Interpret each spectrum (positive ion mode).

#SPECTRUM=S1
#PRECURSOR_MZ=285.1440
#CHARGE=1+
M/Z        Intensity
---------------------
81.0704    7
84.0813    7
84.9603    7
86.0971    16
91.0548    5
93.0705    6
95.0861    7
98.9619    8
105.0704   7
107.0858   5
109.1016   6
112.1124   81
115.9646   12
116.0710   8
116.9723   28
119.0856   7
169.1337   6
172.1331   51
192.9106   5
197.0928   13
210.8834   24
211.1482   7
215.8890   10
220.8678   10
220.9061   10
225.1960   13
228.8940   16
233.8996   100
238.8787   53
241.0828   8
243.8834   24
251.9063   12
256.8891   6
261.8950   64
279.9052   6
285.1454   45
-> Best ion formula, uncertain: C13H21N2O5+. This spectrum alone may not be enough to confirm it. Much of the strong signal is not assigned to this ion. Eluted at 13.1 min.

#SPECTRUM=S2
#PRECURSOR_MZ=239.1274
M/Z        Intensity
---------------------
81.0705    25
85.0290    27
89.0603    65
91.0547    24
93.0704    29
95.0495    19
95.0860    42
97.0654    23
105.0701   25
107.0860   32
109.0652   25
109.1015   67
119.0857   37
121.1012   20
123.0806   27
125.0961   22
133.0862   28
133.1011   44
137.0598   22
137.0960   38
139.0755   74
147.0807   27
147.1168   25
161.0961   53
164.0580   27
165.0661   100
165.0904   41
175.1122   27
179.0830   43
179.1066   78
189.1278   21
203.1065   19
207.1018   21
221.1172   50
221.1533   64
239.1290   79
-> Ion formula C13H19O4+; adduct and structure open. (p = 1.00). Eluted at 14.4 min.
Annotated peaks: 81.0705 C6H9+; 85.0290 C4H5O2+; 89.0603 C4H9O2+; 91.0547 C7H7+; 93.0704 C7H9+; 95.0495 C6H7O+; 95.0860 C7H11+; 97.0654 C6H9O+; 105.0701 C8H9+; 107.0860 C8H11+; 109.0652 C7H9O+; 109.1015 C8H13+; 119.0857 C9H11+; 121.1012 C9H13+; 123.0806 C8H11O+; 125.0961 C8H13O+; 133.0862 C6H13O3+; 133.1011 C10H13+; 137.0598 C8H9O2+; 137.0960 C9H13O+; 139.0755 C8H11O2+; 147.0807 C10H11O+ (C3H8O3 lost); 147.1168 C11H15+ (C2H4O4 lost); 161.0961 C11H13O+ (C2H6O3 lost); 165.0904 C10H13O2+ (C3H6O2 lost); 175.1122 C12H15O+ (CH2O2 + H2O lost); 179.1066 C11H15O2+ (C2H4O2 lost); 203.1065 C13H15O2+ (2 H2O lost); 207.1018 C12H15O3+ (CH4O lost); 221.1172 C13H17O3+ (H2O lost); 239.1290 C13H19O4+ precursor

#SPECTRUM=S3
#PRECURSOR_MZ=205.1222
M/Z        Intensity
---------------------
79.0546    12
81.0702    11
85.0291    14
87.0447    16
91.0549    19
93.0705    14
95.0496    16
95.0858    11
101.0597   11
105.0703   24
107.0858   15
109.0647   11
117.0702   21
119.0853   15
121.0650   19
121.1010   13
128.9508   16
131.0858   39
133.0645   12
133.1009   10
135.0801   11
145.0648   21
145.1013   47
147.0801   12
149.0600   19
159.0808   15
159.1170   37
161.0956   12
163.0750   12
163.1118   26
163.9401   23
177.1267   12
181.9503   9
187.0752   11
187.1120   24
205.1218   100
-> Tentative formulas, best first: C13H17O2+ (73% of fragment height). Under C13H17O2+: main product ions: 187.1120 C13H15O+, 177.1267 C12H17O+, 163.1118 C11H15O+, 163.0750 C10H11O2+, 161.0956 C11H13O+, 159.1170 C12H15+, 159.0808 C11H11O+, 149.0600 C9H9O2+, 147.0801 C10H11O+, 145.1013 C11H13+, 145.0648 C10H9O+, 135.0801 C9H11O+, 133.1009 C10H13+, 133.0645 C9H9O+, 131.0858 C10H11+, 121.1010 C9H13+, 121.0650 C8H9O+, 119.0853 C9H11+, 117.0702 C9H9+, 109.0647 C7H9O+, 107.0858 C8H11+, 105.0703 C8H9+, 101.0597 C5H9O2+, 95.0858 C7H11+, 95.0496 C6H7O+, 93.0705 C7H9+, 91.0549 C7H7+, 87.0447 C4H7O2+, 85.0291 C4H5O2+, 81.0702 C6H9+, 79.0546 C6H7+. Neutral losses: H2O to 187.1120, C2H2O to 163.1118, CH2O2 to 159.1170, C2H4O2 to 145.1013. Eluted at 15.0 min.

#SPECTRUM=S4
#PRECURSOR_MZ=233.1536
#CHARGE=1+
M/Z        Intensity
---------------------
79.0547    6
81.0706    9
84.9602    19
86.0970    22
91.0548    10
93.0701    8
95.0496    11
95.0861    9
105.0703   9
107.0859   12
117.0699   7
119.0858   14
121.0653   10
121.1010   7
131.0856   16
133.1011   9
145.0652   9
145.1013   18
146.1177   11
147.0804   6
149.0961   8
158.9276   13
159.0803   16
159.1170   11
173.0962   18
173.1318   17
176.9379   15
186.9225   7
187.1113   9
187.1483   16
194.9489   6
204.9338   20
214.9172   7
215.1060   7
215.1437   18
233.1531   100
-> Neutral losses: H2O to 215.1437, CH2O2 to 187.1483, C2H6O to 187.1113, C2H4O2 to 173.1318. By mass alone: 159.1170 C12H15+, 159.0803 C11H11O+, 149.0961 C10H13O+, 145.1013 C11H13+, 133.1011 C10H13+, 131.0856 C10H11+, 121.1010 C9H13+, 121.0653 C8H9O+, 119.0858 C9H11+, 117.0699 C9H9+, 107.0859 C8H11+, 105.0703 C8H9+, 95.0861 C7H11+, 95.0496 C6H7O+, 93.0701 C7H9+, 86.0970 C5H12N+, 79.0547 C6H7+. Eluted at 14.6 min.

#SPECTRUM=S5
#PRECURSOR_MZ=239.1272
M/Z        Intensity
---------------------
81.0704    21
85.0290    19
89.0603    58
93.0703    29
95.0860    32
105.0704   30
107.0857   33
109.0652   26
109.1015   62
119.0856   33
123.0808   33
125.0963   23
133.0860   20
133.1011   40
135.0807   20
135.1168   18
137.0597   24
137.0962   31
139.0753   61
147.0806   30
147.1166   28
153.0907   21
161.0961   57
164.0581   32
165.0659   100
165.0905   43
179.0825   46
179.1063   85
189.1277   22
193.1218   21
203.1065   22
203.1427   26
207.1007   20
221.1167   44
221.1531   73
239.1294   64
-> Ion formula C13H19O4+; adduct and structure open. (p = 1.00). Eluted at 13.8 min.
Annotated peaks: 81.0704 C6H9+; 85.0290 C4H5O2+; 89.0603 C4H9O2+; 93.0703 C7H9+; 95.0860 C7H11+; 105.0704 C8H9+; 107.0857 C8H11+; 109.0652 C7H9O+; 109.1015 C8H13+; 119.0856 C9H11+; 123.0808 C8H11O+; 125.0963 C8H13O+; 133.0860 C6H13O3+; 133.1011 C10H13+; 135.0807 C9H11O+; 135.1168 C10H15+; 137.0597 C8H9O2+; 137.0962 C9H13O+; 139.0753 C8H11O2+; 147.0806 C10H11O+ (C3H8O3 lost); 147.1166 C11H15+ (C2H4O4 lost); 153.0907 C9H13O2+ (C4H6O2 lost); 161.0961 C11H13O+ (C2H6O3 lost); 165.0905 C10H13O2+ (C3H6O2 lost); 179.1063 C11H15O2+ (C2H4O2 lost); 193.1218 C12H17O2+ (CH2O2 lost); 203.1065 C13H15O2+ (2 H2O lost); 221.1167 C13H17O3+ (H2O lost); 239.1294 C13H19O4+ precursor

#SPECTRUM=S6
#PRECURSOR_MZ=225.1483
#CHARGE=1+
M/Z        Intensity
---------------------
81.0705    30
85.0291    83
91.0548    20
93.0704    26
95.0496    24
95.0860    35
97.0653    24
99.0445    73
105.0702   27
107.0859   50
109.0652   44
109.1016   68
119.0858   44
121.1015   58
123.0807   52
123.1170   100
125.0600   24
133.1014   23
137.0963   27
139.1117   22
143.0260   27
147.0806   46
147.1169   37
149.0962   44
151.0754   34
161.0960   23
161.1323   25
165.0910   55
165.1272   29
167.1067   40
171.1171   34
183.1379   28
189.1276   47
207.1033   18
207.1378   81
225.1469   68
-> Neutral losses: H2O to 207.1378, 2 H2O to 189.1276, 3 H2O to 171.1171, C2H4O2 to 165.1272. By mass alone: 165.1272 C11H17O+, 161.1323 C12H17+, 149.0962 C10H13O+, 147.1169 C11H15+, 139.1117 C9H15O+, 137.0963 C9H13O+, 133.1014 C10H13+, 125.0600 C7H9O2+, 123.1170 C9H15+, 123.0807 C8H11O+, 121.1015 C9H13+, 119.0858 C9H11+, 109.1016 C8H13+, 109.0652 C7H9O+, 107.0859 C8H11+, 105.0702 C8H9+, 99.0445 C5H7O2+, 97.0653 C6H9O+, 95.0860 C7H11+, 95.0496 C6H7O+, 93.0704 C7H9+, 91.0548 C7H7+. Eluted at 14.6 min.

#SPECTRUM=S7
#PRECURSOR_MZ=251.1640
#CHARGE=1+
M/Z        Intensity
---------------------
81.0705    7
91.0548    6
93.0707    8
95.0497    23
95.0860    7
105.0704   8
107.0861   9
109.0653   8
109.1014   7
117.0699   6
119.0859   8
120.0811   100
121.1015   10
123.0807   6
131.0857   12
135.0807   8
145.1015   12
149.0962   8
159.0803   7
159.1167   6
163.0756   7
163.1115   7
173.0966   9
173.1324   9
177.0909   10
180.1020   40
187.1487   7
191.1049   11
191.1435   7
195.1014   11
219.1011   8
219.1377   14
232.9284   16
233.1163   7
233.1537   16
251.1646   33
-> Neutral losses: H2O to 233.1537, CH4O to 219.1377, C4H8 to 195.1014. By mass alone: 173.1324 C13H17+, 163.1115 C11H15O+, 159.1167 C12H15+, 149.0962 C10H13O+, 145.1015 C11H13+, 135.0807 C9H11O+, 131.0857 C10H11+, 123.0807 C8H11O+, 121.1015 C9H13+, 119.0859 C9H11+, 117.0699 C9H9+, 109.1014 C8H13+, 109.0653 C7H9O+, 107.0861 C8H11+, 105.0704 C8H9+, 95.0860 C7H11+, 95.0497 C6H7O+, 91.0548 C7H7+. Eluted at 14.3 min.

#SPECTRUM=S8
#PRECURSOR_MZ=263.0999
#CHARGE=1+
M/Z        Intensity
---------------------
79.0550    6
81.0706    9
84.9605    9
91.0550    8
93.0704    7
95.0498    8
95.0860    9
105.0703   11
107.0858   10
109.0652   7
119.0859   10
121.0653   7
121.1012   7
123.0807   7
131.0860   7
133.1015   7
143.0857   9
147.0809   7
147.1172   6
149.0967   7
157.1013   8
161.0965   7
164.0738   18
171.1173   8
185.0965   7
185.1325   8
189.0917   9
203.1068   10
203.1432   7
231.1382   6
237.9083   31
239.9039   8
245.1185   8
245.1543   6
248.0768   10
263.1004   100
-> Ion formula C11H16N2NaO4+; adduct and structure open. This ion alone may not settle the call. Eluted at 13.3 min.

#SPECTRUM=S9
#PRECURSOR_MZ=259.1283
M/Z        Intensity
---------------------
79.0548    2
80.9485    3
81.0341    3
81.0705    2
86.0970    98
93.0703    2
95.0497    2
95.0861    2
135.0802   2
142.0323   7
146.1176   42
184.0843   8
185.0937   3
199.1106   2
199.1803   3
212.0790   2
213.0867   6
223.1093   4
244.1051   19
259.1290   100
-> Best ion formula, uncertain: C11H19N2O5+. This ion alone may not settle the call. (p = 0.86). Eluted at 14.3 min.
Annotated peaks: 86.0970 C5H12N+; 146.1176 C7H16NO2+; 213.0867 C9H13N2O4+ (C2H6O lost); 244.1051 C10H16N2O5+•; 259.1290 C11H19N2O5+ precursor

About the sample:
Source given for the study: environmental samples
Instrument: Q Exactive
Sample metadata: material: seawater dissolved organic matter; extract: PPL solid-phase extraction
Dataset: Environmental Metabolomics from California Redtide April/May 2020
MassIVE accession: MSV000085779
